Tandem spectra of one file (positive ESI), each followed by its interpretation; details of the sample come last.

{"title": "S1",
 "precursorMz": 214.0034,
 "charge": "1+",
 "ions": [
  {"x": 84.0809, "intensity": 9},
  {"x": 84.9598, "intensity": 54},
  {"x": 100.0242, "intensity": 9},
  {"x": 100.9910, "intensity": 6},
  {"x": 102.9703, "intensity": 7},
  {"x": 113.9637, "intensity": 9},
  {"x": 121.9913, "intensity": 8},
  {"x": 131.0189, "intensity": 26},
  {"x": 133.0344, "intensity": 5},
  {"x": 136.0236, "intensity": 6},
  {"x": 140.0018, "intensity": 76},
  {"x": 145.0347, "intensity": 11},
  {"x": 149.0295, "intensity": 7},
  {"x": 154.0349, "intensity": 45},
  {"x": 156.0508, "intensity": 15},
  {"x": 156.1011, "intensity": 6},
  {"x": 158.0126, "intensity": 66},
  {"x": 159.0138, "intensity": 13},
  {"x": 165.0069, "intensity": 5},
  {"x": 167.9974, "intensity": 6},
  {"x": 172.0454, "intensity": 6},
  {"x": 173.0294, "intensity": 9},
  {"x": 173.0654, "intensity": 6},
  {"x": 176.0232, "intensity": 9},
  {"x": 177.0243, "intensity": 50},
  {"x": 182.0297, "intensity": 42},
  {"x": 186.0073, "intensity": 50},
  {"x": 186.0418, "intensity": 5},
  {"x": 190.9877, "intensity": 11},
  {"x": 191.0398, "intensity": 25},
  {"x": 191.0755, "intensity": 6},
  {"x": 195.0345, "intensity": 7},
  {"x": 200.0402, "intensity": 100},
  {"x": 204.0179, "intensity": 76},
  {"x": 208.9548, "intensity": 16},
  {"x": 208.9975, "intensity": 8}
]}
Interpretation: Neutral losses: C5H7NO3 to 84.9598. It comes off at 0.3 min.

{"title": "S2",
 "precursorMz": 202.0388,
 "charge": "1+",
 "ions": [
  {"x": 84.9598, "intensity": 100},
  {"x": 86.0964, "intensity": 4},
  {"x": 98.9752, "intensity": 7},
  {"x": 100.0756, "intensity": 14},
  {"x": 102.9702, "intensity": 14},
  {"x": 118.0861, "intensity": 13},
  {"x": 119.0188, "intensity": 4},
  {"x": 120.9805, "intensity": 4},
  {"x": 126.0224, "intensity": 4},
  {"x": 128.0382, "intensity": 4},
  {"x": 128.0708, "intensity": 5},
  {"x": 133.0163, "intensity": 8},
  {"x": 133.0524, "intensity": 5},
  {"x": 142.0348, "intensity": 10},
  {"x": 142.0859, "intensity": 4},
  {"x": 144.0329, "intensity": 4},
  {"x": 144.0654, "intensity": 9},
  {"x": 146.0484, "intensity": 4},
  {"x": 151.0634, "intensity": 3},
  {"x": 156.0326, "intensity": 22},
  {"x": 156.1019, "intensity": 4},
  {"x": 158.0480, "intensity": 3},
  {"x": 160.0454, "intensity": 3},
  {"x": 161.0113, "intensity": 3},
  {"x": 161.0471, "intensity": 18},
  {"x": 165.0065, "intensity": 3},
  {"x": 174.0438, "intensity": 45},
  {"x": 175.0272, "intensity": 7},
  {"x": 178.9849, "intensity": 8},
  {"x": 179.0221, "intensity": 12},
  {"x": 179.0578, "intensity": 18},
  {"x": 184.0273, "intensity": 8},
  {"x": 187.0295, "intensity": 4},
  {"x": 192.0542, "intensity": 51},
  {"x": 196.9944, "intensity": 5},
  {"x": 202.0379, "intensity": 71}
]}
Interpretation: Neutral losses: CO to 174.0438, CH2O2 to 156.0326. Small ions: 128.0708 C6H10NO2+. It comes off at 0.3 min.

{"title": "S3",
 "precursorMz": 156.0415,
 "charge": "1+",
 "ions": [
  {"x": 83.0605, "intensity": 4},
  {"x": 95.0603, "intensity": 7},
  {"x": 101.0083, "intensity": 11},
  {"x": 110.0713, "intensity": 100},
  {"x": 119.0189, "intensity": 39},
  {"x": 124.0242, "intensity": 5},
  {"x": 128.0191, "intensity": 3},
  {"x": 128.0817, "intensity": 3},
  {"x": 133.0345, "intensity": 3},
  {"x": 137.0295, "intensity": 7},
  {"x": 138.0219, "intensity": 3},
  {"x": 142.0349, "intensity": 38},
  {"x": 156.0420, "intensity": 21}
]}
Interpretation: Unknown. It comes off at 0.3 min.

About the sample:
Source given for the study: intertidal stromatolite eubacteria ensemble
MS platform: Q Exactive
Preparation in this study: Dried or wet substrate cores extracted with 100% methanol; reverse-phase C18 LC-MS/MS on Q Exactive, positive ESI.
Setting: Middle of pool
Time: day 2
Core depth: middle
Material: stromatolite substrate core
Extract: methanol (100%)
Method: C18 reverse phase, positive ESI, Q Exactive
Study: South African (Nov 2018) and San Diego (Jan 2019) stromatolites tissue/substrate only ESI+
